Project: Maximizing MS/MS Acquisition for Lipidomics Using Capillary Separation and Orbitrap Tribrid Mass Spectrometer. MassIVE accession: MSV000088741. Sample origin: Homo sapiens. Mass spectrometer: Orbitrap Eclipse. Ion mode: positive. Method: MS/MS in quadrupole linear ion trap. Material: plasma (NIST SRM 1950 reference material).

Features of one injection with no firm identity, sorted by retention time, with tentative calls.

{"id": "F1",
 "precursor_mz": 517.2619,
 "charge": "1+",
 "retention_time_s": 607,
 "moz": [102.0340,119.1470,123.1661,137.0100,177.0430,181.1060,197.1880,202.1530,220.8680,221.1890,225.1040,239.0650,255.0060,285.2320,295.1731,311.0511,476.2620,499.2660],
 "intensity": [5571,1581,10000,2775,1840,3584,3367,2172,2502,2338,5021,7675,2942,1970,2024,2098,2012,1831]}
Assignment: No confident match or formula.

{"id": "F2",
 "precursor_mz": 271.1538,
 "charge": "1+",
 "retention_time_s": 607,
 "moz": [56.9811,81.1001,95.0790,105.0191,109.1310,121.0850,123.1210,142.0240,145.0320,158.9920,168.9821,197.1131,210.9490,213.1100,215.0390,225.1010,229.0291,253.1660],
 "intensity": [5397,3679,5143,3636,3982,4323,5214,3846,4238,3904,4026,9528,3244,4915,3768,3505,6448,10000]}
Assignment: Unassigned.

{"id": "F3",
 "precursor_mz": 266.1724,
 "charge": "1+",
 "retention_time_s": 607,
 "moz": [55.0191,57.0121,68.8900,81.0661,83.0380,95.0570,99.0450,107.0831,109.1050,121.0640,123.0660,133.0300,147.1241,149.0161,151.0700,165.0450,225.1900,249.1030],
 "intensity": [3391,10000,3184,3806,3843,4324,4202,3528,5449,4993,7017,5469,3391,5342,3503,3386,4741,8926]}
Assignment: Not annotated.

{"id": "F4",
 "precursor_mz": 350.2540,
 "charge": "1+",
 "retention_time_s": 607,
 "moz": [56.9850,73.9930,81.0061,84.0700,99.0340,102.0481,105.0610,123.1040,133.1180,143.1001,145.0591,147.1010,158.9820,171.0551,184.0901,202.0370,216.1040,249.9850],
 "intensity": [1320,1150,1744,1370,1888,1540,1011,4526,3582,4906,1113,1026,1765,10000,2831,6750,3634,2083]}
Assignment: Unknown.

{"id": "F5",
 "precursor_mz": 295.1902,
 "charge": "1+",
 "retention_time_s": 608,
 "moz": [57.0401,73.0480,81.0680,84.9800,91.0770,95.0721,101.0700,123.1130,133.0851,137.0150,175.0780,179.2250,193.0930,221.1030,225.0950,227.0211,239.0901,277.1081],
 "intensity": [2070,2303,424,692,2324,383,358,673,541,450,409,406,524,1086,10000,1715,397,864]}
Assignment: Likely siloxane background ion. This scan alone may not settle the call.

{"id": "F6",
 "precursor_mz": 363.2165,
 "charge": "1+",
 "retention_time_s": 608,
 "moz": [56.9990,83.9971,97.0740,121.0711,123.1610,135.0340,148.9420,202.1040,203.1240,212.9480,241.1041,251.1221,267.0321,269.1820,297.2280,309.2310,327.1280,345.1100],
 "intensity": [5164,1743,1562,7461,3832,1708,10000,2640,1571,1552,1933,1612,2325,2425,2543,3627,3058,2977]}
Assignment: Ion formula C21H31O5+; adduct and structure open. This scan alone may not settle the call. Some main peaks are unassigned, so the spectrum may be mixed.

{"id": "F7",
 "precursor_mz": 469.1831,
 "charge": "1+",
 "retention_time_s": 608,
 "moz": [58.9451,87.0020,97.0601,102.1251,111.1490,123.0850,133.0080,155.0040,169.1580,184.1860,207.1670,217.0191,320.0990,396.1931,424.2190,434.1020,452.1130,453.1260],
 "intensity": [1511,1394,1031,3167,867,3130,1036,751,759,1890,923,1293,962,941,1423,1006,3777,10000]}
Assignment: Best ion formula, uncertain: C24H30NaO8+. Another ion of the same compound would help confirm this. Some main peaks are unassigned, so the spectrum may be mixed.

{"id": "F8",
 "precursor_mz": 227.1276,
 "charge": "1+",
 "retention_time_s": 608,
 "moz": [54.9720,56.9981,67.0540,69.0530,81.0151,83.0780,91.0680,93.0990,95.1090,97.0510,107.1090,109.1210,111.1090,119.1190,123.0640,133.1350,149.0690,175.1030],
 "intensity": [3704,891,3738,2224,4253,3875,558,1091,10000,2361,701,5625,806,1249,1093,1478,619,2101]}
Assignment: Best ion formula, uncertain: C12H19O4+. Some main peaks are unassigned, so the spectrum may be mixed.

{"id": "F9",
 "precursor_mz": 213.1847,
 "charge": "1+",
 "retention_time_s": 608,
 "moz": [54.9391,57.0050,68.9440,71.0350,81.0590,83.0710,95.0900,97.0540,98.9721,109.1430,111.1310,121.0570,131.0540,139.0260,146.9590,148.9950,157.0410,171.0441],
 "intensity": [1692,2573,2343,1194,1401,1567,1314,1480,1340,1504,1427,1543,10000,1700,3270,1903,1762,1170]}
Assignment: Best ion formula, uncertain: C13H25O2+.

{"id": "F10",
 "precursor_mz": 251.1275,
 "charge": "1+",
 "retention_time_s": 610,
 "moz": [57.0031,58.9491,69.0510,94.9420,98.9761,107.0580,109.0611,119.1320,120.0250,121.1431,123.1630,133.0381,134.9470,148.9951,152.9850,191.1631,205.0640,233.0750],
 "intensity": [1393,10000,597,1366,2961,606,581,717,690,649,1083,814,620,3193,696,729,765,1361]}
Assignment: Best ion formula, uncertain: C14H19O4+. This scan alone may not settle the call. Some main peaks are unassigned, so the spectrum may be mixed.

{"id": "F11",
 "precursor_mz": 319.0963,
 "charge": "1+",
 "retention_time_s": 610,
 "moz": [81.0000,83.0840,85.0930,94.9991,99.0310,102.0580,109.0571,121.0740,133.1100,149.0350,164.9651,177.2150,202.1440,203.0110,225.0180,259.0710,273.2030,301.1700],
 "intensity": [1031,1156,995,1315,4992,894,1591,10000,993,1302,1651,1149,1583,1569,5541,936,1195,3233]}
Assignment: Unknown.

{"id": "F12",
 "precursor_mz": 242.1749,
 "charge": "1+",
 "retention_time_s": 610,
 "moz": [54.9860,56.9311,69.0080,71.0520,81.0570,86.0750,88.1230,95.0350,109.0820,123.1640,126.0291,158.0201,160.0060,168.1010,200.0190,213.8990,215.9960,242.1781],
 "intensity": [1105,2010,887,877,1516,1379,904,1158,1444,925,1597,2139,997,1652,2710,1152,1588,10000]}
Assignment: Unknown.

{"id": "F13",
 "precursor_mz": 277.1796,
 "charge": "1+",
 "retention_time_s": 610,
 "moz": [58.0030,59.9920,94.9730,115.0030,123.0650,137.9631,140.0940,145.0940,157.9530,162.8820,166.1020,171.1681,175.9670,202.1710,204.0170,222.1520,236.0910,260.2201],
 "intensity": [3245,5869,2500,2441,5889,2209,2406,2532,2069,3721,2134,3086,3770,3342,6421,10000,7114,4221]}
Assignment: Best ion formula, uncertain: C17H25O3+. This scan alone may not settle the call. Some main peaks are unassigned, so the spectrum may be mixed.

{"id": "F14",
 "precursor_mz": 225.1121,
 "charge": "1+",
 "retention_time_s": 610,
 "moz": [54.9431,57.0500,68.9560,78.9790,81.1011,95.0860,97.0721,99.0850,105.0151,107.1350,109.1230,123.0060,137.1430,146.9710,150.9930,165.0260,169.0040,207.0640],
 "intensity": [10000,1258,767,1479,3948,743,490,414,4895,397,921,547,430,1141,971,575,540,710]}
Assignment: Ion formula C12H17O4+; adduct and structure open. This scan alone may not settle the call.

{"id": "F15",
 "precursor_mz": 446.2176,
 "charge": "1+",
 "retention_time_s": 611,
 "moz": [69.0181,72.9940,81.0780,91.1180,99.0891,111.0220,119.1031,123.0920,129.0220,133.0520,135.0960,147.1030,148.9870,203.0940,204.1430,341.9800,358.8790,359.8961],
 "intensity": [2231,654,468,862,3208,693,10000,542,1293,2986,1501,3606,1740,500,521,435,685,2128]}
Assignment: Best ion formula, uncertain: C24H32NO7+. This scan alone may not settle the call. Some main peaks are unassigned, so the spectrum may be mixed.

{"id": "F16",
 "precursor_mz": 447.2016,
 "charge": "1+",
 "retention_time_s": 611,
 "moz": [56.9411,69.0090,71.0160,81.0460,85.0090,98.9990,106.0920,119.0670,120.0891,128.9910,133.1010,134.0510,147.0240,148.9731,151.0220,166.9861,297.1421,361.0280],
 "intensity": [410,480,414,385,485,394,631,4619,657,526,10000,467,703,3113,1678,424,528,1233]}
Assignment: Ion formula C24H31O8+; adduct and structure open. This scan alone may not settle the call.

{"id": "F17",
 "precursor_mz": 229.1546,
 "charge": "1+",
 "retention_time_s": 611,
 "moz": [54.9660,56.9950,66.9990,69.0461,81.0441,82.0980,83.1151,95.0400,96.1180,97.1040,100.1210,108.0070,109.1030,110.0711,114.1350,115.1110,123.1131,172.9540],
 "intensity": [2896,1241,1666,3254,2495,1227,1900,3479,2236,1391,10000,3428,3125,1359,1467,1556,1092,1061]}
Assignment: Best ion formula, uncertain: C11H21N2O3+. This scan alone may not settle the call. Some main peaks are unassigned, so the spectrum may be mixed.

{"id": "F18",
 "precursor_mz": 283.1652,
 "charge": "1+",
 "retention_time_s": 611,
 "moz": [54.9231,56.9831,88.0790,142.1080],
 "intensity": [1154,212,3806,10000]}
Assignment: Best ion formula, uncertain: C14H23N2O4+. This scan alone may not settle the call. Some main peaks are unassigned, so the spectrum may be mixed.

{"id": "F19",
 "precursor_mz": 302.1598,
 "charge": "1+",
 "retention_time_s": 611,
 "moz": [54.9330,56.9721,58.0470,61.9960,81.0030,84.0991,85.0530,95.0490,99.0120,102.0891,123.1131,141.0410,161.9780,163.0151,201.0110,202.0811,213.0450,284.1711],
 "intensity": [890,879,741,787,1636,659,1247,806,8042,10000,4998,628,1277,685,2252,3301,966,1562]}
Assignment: Ion formula C14H24NO6+; adduct and structure open. This scan alone may not settle the call. Some main peaks are unassigned, so the spectrum may be mixed.

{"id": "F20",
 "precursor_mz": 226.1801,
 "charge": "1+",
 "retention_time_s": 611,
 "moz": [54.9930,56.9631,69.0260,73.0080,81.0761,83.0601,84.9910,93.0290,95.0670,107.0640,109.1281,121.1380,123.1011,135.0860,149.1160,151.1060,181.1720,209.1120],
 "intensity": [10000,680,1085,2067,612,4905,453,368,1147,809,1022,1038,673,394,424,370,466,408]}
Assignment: Best ion formula, uncertain: C13H24NO2+. Some main peaks are unassigned, so the spectrum may be mixed.

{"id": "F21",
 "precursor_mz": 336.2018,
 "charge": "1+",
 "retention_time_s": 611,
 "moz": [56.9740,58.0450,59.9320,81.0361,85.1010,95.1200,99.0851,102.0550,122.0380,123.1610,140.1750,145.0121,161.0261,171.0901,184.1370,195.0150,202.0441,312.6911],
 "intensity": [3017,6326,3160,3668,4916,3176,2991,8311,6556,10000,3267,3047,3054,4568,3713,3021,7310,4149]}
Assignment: No confident match or formula.

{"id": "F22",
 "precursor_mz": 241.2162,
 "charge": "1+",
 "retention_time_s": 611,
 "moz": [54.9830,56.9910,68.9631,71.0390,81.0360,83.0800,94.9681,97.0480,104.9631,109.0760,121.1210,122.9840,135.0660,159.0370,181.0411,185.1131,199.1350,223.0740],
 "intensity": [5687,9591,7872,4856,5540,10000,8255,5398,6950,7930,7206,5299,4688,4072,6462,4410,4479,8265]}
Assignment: Best ion formula, uncertain: C15H29O2+. Some main peaks are unassigned, so the spectrum may be mixed.

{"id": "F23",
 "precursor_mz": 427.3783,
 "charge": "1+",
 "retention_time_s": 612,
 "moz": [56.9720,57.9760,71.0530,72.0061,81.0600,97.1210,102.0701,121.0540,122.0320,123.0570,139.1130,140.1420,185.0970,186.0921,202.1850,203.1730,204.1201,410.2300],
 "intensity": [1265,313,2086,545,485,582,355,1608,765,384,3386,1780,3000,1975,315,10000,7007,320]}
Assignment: Ion formula C26H51O4+; adduct and structure open. This scan alone may not settle the call. Some main peaks are unassigned, so the spectrum may be mixed.

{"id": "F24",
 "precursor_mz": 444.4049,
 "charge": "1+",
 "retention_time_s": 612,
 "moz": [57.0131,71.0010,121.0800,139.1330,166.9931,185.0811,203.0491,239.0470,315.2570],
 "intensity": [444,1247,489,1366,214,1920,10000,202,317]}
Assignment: Best ion formula, uncertain: C26H54NO4+.

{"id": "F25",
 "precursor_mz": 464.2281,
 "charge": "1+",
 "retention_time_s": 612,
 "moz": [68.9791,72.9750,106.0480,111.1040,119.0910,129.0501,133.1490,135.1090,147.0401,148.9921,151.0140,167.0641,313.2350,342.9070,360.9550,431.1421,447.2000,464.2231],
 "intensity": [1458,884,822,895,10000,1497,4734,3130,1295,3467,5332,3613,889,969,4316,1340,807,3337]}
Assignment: Ion formula C24H34NO8+; adduct and structure open. This scan alone may not settle the call. Some main peaks are unassigned, so the spectrum may be mixed.
